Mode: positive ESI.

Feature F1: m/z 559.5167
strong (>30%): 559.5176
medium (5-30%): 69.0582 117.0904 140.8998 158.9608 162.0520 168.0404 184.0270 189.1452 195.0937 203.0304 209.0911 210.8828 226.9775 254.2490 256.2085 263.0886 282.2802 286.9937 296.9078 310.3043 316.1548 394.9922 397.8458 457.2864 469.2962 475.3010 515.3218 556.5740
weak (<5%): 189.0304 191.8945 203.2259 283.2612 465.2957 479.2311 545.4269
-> Composition C34H68N2NaO2+; not identified further. Another ion of the same compound would help confirm this. Eluted at 665 s.

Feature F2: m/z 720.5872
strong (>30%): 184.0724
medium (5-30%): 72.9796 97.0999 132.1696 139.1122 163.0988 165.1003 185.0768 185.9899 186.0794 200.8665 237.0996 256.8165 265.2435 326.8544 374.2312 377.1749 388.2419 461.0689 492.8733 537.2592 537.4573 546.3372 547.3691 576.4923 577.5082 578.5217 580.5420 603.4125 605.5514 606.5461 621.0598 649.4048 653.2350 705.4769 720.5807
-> Tentatively the lipid PC O-32:0 (C40H83NO7P, [M]+). (p = 0.57). Eluted at 479 s.
Annotated peaks: 139.1122 C9H15O+ | 163.0988 C10H13NO+• | 605.5514 C39H73O4+ | 606.5461 C38H72NO4+ | 720.5807 C40H83NO7P+ precursor

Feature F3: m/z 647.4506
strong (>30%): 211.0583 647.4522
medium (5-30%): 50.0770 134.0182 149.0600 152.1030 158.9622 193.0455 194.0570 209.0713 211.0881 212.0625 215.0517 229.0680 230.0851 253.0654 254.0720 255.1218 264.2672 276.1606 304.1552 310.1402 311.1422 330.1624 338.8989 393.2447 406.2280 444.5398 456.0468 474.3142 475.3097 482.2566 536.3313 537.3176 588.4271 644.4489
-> Ion formula probably C36H64NaO8+. Another ion of the same compound would help confirm this. Eluted at 662 s.

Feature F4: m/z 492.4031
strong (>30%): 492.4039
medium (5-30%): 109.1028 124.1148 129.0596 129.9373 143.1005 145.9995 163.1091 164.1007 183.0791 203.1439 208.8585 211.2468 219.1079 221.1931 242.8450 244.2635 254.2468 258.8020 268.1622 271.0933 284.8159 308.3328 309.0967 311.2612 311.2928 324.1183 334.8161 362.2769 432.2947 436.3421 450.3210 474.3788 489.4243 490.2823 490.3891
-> Ion formula probably C28H55NNaO4+. Another ion of the same compound would help confirm this. Eluted at 568 s.

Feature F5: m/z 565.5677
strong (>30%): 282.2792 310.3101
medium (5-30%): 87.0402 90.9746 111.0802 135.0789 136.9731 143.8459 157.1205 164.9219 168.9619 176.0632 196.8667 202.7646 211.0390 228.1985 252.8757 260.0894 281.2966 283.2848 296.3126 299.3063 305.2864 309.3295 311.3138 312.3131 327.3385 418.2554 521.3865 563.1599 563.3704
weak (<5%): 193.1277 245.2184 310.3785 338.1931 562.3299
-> Tentatively N-[2-(hexadecanoylamino)ethyl]octadecanamide, CCCCCCCCCCCCCCCCCC(=O)NCCNC(=O)CCCCCCCCCCCCCCC or a related isomer (C36H72N2O2, [M+H]+). (p = 0.70). Eluted at 628 s.
Possible structures for C36H72N2O2 [M+H]+ (probability): N-[2-(hexadecanoylamino)ethyl]octadecanamide, CCCCCCCCCCCCCCCCCC(=O)NCCNC(=O)CCCCCCCCCCCCCCC 0.70 | other 0.30
Annotated peaks: 111.0802 C7H11O+ | 282.2792 C18H36NO+ | 299.3063 C18H39N2O+ | 310.3101 C20H40NO+ | 327.3385 C20H43N2O+

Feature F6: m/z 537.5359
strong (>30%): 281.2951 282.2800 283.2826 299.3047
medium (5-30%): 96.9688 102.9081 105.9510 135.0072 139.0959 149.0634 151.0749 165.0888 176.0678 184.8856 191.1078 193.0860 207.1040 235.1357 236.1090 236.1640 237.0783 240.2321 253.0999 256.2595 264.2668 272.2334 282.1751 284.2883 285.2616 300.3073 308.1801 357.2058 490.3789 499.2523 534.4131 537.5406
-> Ion formula probably C34H69N2O2+. A better scan would help confirm this. Eluted at 630 s.

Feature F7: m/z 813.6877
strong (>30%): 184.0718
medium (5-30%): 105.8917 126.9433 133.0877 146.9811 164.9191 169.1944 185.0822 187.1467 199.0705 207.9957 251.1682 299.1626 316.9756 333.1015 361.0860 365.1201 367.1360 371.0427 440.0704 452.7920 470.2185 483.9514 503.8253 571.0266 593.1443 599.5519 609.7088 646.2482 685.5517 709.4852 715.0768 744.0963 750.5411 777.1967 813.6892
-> Ion formula probably C47H94N2O6P+. Eluted at 425 s.

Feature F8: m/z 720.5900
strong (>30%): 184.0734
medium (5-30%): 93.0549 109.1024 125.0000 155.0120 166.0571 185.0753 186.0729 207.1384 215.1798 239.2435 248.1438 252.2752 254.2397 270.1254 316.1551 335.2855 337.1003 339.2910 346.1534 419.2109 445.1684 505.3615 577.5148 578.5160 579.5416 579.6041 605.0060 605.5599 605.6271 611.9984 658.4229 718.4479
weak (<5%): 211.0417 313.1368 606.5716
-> Ion C40H83NO7P+, likely [M+H]+ of C40H82NO7P; structure open. Class: Glycerophospholipids. (p = 0.74). Eluted at 544 s.
Annotated peaks: 93.0549 C3H9O3+ | 125.0000 C2H6O4P+ | 207.1384 C13H19O2+ | 215.1798 C16H23+ | 270.1254 C13H21NO3P+ | 505.3615 C27H54O6P+ | 577.5148 C37H69O4+ | 579.6041 C39H79O2+ | 605.5599 C36H78O4P+

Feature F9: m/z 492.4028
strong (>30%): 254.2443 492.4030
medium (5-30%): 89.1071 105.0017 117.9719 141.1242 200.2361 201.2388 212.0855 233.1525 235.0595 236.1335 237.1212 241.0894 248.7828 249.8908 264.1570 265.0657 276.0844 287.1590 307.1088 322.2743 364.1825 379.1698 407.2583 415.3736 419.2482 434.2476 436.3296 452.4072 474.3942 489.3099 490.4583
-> Ion formula probably C28H55NNaO4+. Another ion of the same compound would help confirm this. Much of the strong signal is not assigned to this ion. Eluted at 567 s.

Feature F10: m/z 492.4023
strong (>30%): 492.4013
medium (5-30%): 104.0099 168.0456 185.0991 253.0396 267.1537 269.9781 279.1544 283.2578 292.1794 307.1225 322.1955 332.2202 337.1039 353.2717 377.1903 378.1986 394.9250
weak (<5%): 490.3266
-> Ion formula probably C28H55NNaO4+. Another ion of the same compound would help confirm this. Eluted at 564 s.

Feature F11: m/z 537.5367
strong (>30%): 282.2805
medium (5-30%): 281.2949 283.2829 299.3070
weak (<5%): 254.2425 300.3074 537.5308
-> Composition C34H69N2O2+; not identified further. Eluted at 637 s.

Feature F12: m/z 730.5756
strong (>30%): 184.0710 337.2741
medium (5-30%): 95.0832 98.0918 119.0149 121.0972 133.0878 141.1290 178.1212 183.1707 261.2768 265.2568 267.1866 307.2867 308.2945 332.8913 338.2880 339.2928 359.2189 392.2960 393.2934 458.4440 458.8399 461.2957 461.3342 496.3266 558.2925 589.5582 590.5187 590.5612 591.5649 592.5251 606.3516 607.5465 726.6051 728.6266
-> Ion formula probably C41H81NO7P+. Eluted at 557 s.

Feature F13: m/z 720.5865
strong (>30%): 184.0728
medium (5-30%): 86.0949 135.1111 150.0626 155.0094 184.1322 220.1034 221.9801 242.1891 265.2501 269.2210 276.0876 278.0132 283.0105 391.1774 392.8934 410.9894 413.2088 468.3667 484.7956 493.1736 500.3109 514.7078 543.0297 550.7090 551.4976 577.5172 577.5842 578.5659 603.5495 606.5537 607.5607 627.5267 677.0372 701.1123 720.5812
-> Probably PC O-32:0, C40H82NO7P, as [M+H]+. (p = 0.74). Eluted at 471 s.
Annotated peaks: 155.0094 C3H8O5P+ | 184.1322 C10H18NO2+ | 242.1891 C17H24N+ | 577.5172 C37H69O4+ | 720.5812 C40H83NO7P+ precursor

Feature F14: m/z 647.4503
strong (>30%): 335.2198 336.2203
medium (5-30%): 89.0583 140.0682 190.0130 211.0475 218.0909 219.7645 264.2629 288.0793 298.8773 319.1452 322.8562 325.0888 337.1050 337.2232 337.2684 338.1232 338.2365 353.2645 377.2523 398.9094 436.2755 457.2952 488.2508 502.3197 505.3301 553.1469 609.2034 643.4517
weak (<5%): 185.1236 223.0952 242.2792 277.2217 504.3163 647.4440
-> Ion formula probably C36H64NaO8+. (p = 0.59). Eluted at 522 s.
Annotated peaks: 223.0952 C12H15O4+ | 325.0888 C13H18NaO8+ | 353.2645 C19H38NaO4+ | 377.2523 C19H37O7+ | 647.4440 C36H64NaO8+ precursor

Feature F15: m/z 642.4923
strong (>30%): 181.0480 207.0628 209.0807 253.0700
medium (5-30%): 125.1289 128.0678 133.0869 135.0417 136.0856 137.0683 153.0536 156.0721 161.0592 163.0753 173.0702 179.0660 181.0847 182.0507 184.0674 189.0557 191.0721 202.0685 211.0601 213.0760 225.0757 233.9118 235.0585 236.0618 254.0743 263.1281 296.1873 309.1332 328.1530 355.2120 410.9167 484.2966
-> Ion C36H68NO8+, likely [M+NH4]+ of C36H64O8; structure open. (p = 0.75). Eluted at 665 s.
Annotated peaks: 153.0536 C8H9O3+ | 161.0592 C10H9O2+ | 163.0753 C10H11O2+ | 181.0847 C10H13O3+ | 191.0721 C14H9N+• | 209.0807 C11H13O4+ | 211.0601 C10H11O5+ | 213.0760 C10H13O5+ | 225.0757 C11H13O5+ | 235.0585 C12H11O5+ | 253.0700 C12H13O6+ | 263.1281 C15H19O4+ | 309.1332 C16H21O6+ | 355.2120 C19H31O6+

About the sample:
Species: Homo sapiens
MS platform: maXis
Study design: Sputum samples were collected from a single non-cystic fibrosis patient at several time points. The design is a longitudinal series with three injections per time point, plus blanks.
Method: maXis
Material: sputum
Clinical group: non-cystic fibrosis
Time: day -230
Data set: Rapid Response non-CF1
